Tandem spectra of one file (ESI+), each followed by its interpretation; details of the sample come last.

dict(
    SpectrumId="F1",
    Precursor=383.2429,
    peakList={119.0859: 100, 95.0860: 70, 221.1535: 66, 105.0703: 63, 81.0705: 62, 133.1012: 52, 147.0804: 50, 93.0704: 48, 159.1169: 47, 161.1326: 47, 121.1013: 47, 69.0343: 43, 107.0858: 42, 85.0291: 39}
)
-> C21H35O6+; most likely C21H34O6 as [M+H]+. No structure assigned. Likely class: Prenol lipids. Collision energy 27.5.

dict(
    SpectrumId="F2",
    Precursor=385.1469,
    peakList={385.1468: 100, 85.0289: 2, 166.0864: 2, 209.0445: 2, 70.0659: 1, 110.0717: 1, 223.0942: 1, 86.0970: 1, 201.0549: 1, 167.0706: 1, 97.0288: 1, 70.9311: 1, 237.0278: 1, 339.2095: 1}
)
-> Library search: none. Formula candidates: C14H21N6O7+ (81% of fragment height). Losses from the precursor: C6H10O5 to 223.0942. Fragments with one fitting formula: 110.0717 C5H8N3+, 97.0288 C5H5O2+, 86.0970 C5H12N+, 85.0289 C4H5O2+. Collision energy 27.5.

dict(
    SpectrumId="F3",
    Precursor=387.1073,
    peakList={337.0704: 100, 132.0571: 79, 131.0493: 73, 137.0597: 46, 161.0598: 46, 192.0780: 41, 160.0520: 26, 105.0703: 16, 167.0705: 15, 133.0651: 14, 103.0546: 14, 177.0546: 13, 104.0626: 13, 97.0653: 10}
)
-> The ion is C20H19O8+. Likely class: Coumarinolignans. Collision energy 27.5.

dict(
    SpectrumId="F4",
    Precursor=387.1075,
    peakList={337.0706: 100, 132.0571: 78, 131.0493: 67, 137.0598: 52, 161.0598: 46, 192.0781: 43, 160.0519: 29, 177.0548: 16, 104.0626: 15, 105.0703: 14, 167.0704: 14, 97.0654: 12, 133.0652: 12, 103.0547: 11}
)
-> Fragment formulas: 337.0706 C19H13O6+, 177.0548 C10H9O3+, 161.0598 C10H9O2+, 137.0598 C8H9O2+, 131.0493 C9H7O+, 105.0703 C8H9+. [M+H]+ of C20H18O8; a weak lead is Daphneticin, COc1cc(C2Oc3ccc4ccc(=O)oc4c3OC2CO)cc(OC)c1O or something close to it. Likely class: Coumarinolignans. Collision energy 27.5.
Chance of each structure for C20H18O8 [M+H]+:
- Daphneticin, COc1cc(C2Oc3ccc4ccc(=O)oc4c3OC2CO)cc(OC)c1O (0.20)
- COc1cc(C2Oc3c(ccc4ccc(=O)oc34)OC2CO)cc(OC)c1O (0.03)
- something else (0.77)

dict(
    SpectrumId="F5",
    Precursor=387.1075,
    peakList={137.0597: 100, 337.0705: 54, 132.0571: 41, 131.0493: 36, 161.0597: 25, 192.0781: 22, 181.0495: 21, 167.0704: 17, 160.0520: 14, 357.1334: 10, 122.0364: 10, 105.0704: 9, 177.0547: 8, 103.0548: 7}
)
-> [M+H]+ of C20H18O8; a weak lead is Daphneticin, COc1cc(C2Oc3ccc4ccc(=O)oc4c3OC2CO)cc(OC)c1O or something close to it. Likely class: Coumarinolignans. Collision energy 27.5.
Chance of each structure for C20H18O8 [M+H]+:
- Daphneticin, COc1cc(C2Oc3ccc4ccc(=O)oc4c3OC2CO)cc(OC)c1O (0.20)
- COc1cc(C2Oc3c(ccc4ccc(=O)oc34)OC2CO)cc(OC)c1O (0.03)
- something else (0.77)

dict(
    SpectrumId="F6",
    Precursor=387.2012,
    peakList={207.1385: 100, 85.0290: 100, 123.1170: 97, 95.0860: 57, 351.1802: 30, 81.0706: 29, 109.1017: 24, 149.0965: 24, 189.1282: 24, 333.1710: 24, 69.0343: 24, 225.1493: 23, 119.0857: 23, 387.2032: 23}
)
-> Fragment formulas: 207.1385 C13H19O2+, 123.1170 C9H15+, 85.0290 C4H5O2+. C19H31O8+; most likely C19H30O8 as [M+H]+. No structure assigned. Collision energy 27.5.
Chance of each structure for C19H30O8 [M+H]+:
- CC(=O)C=C(O)C1=C(C)CC(OC2OC(CO)C(O)C(O)C2O)CC1(C)C (0.16)
- CC(=O)C=CC12OC1(C)CC(OC1OC(CO)C(O)C(O)C1O)CC2(C)C (0.04)
- something else (0.80)

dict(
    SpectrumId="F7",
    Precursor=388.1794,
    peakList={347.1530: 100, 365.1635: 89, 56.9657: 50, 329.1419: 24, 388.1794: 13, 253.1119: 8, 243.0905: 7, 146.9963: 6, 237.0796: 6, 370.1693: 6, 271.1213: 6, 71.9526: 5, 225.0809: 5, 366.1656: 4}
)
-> Likely calcium adduct ion: CaC17H33N2O3Cl+. Collision energy 27.5.

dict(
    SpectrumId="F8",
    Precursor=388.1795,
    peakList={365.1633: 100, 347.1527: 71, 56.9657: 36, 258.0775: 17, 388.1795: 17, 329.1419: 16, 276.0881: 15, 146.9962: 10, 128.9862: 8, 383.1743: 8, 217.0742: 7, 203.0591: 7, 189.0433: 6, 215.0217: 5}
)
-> Likely calcium adduct ion: CaC17H33N2O3Cl+. Collision energy 27.5.

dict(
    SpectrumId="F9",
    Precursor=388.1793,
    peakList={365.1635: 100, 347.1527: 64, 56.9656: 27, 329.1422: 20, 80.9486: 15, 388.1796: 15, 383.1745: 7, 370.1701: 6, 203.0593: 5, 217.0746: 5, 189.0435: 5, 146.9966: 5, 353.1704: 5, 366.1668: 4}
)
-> Likely calcium adduct ion: CaC17H33N2O3Cl+. Collision energy 27.5.

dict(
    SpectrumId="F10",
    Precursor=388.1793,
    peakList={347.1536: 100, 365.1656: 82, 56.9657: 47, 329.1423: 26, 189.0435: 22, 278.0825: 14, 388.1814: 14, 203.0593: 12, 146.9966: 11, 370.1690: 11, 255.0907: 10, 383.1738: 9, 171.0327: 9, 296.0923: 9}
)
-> Likely calcium adduct ion: CaC17H33N2O3Cl+. Collision energy 27.5.

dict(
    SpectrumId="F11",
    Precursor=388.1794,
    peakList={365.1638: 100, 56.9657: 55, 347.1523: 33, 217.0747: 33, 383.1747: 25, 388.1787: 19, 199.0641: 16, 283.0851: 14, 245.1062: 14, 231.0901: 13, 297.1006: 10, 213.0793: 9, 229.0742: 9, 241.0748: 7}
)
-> Likely calcium adduct ion: CaC17H33N2O3Cl+. Collision energy 27.5.

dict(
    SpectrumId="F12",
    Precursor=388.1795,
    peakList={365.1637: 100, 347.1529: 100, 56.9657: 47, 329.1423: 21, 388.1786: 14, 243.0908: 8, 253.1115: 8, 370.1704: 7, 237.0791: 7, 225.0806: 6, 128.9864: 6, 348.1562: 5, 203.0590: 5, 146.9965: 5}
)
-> Likely calcium adduct ion: CaC17H33N2O3Cl+. Collision energy 27.5.

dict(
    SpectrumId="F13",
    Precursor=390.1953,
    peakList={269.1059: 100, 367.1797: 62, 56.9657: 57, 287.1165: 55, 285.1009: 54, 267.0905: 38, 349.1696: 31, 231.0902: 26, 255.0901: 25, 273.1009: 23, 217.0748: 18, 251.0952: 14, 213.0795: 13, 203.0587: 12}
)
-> Likely metal adduct ion. Collision energy 27.5.

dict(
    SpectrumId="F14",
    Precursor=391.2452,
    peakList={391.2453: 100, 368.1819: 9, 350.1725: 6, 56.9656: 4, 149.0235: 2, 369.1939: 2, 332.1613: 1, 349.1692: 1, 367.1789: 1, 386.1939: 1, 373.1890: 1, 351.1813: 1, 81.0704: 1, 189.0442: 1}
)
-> Best ion formula, uncertain: C21H36NaO5+. This spectrum alone may not be enough to confirm it. Collision energy 27.5.

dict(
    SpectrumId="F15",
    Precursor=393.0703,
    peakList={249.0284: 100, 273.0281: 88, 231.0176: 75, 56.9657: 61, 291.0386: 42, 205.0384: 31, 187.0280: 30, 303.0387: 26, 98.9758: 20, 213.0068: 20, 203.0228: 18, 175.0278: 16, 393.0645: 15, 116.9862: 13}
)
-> Likely metal adduct ion. Collision energy 27.5.

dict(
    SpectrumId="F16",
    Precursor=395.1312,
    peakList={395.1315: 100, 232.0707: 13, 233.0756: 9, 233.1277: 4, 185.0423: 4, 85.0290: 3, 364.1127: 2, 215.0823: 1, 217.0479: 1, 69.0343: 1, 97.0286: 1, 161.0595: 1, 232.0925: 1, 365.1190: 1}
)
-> Fragments: 217.0479 C10H10NaO4+, 185.0423 C6H10NaO5+, 85.0290 C4H5O2+, 69.0343 C4H5O+. [M+Na]+ of C17H24O9; probably Syringin, COc1cc(C=CCO)cc(OC)c1OC1OC(CO)C(O)C(O)C1O or a near isomer. Likely class: Organooxygen compounds. Collision energy 27.5.
Chance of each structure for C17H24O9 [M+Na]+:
- Syringin, COc1cc(C=CCO)cc(OC)c1OC1OC(CO)C(O)C(O)C1O (0.86)
- something else (0.14)

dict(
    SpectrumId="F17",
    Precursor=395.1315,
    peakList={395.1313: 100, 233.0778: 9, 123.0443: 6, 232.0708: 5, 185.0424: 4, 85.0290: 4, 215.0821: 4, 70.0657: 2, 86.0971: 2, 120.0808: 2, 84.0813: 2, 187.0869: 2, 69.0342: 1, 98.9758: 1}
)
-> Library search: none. No formula scored well. Fragments with one fitting formula: 123.0443 C7H7O2+, 120.0808 C8H10N+, 86.0971 C5H12N+, 85.0290 C4H5O2+, 70.0657 C4H8N+. Collision energy 27.5.

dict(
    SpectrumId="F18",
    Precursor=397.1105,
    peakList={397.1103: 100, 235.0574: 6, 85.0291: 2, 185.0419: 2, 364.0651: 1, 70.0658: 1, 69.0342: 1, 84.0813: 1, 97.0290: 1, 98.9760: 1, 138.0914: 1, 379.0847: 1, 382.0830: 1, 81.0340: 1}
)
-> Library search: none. No formula scored well. Losses from the precursor: C6H10O5 to 235.0574. Fragments with one fitting formula: 138.0914 C8H12NO+, 97.0290 C5H5O2+, 85.0291 C4H5O2+, 84.0813 C5H10N+, 81.0340 C5H5O+. Collision energy 27.5.

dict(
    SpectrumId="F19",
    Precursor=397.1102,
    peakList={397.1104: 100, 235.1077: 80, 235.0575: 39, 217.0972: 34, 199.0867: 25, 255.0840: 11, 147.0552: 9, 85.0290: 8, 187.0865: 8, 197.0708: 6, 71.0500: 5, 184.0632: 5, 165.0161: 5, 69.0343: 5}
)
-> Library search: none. Formula candidates: C14H17N6O8+ (81% of fragment height). Top candidate: [M+H]+ of C14H16N6O8. Under C14H17N6O8+: fragment formulas: 235.1077 C12H15N2O3+, 217.0972 C12H13N2O2+. Losses from the precursor: C6H10O5 to 235.0575. Collision energy 27.5.

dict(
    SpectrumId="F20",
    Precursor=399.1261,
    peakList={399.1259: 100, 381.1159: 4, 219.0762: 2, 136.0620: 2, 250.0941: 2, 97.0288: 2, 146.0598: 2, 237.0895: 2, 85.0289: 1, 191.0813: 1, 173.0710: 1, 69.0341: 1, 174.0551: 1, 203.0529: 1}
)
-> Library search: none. Formula candidates: C14H19N6O8+ (75% of fragment height). Top candidate: [M+H]+ of C14H18N6O8. Losses from the precursor: H2O to 381.1159. Fragments with one fitting formula: 173.0710 C10H9N2O+, 136.0620 C5H6N5+, 97.0288 C5H5O2+, 85.0289 C4H5O2+, 69.0341 C4H5O+. Collision energy 27.5.

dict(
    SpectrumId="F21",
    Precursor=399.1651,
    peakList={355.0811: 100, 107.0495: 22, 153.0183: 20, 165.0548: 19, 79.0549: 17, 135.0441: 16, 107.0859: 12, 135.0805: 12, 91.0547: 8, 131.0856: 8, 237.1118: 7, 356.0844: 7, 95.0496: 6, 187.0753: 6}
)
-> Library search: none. No formula scored well. Fragments with one fitting formula: 153.0183 C7H5O4+, 135.0805 C9H11O+, 107.0859 C8H11+, 107.0495 C7H7O+, 91.0547 C7H7+. Collision energy 27.5.

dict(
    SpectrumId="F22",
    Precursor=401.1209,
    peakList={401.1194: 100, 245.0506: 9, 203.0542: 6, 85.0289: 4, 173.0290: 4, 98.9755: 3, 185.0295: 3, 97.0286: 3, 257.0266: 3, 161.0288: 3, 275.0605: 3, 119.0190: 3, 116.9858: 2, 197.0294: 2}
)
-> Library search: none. No formula scored well. Fragments with one fitting formula: 97.0286 C5H5O2+, 85.0289 C4H5O2+. Collision energy 27.5.

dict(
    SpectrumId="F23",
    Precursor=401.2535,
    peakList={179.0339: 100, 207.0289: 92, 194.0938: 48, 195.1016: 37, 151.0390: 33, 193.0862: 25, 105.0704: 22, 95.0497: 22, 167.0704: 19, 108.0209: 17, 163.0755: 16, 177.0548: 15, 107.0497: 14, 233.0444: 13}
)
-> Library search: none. No formula scored well. Fragments with one fitting formula: 151.0390 C8H7O3+, 107.0497 C7H7O+, 105.0704 C8H9+, 95.0497 C6H7O+. Collision energy 27.5.

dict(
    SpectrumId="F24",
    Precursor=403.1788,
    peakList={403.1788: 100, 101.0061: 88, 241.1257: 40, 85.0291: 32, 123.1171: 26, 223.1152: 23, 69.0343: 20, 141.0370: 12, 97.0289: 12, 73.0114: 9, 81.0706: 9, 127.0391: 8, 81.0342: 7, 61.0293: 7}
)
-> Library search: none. Formula candidates: C19H31O7S+ (76% of fragment height). Losses from the precursor: C6H10O5 to 241.1257, C6H12O6 to 223.1152. Fragments with one fitting formula: 127.0391 C6H7O3+, 123.1171 C9H15+, 97.0289 C5H5O2+, 85.0291 C4H5O2+, 81.0342 C5H5O+. Collision energy 27.5.

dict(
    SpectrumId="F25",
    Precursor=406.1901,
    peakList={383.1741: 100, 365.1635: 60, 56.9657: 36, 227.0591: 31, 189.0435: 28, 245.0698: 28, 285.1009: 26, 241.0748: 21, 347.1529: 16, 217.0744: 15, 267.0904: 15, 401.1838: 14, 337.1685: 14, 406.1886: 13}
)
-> Likely metal adduct ion. Collision energy 27.5.

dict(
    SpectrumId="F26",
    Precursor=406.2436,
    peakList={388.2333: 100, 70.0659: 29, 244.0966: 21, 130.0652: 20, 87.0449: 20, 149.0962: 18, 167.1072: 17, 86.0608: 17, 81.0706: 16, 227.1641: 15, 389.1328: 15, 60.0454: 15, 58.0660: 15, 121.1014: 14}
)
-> Fragment formulas: 388.2333 C19H34NO7+, 70.0659 C4H8N+. Best ion formula, uncertain: C19H36NO8+. Collision energy 27.5.
Chance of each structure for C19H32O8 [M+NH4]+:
- 5a,6a-Epoxy-7E-megastigmene-3a,9e-diol 3-glucoside, CC(O)C=CC12OC1(C)CC(OC1OC(CO)C(O)C(O)C1O)CC2(C)C (0.19)
- something else (0.81)

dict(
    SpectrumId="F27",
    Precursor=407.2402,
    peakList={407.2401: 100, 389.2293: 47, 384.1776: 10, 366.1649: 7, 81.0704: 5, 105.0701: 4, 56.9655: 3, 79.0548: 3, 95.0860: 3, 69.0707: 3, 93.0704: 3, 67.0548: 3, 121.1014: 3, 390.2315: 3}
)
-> Peaks explained: 105.0701 C8H9+, 81.0704 C6H9+, 79.0548 C6H7+. C21H36NaO6+; most likely C21H36O6 as [M+Na]+. No structure assigned. Collision energy 27.5.

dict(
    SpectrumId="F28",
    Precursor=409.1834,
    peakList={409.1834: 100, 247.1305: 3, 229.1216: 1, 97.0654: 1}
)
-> Fragment formulas: 247.1305 C13H20NaO3+, 97.0654 C6H9O+. C19H30NaO8+; most likely C19H30O8 as [M+Na]+. No structure assigned. Collision energy 27.5.

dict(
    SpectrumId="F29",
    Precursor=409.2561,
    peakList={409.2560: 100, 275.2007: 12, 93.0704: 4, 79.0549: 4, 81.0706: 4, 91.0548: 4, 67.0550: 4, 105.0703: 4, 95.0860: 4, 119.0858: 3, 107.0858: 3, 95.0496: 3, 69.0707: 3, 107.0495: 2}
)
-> Fragment formulas: 275.2007 C18H27O2+, 93.0704 C7H9+, 81.0706 C6H9+, 79.0549 C6H7+. Best ion formula, uncertain: C21H38NaO6+. Collision energy 27.5.

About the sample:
Study organism: Hydrangea macrophylla
Instrument: Q Exactive
Project: Reference metabolome of Hydrangea macrophylla, several tissues, redundant spectra removed
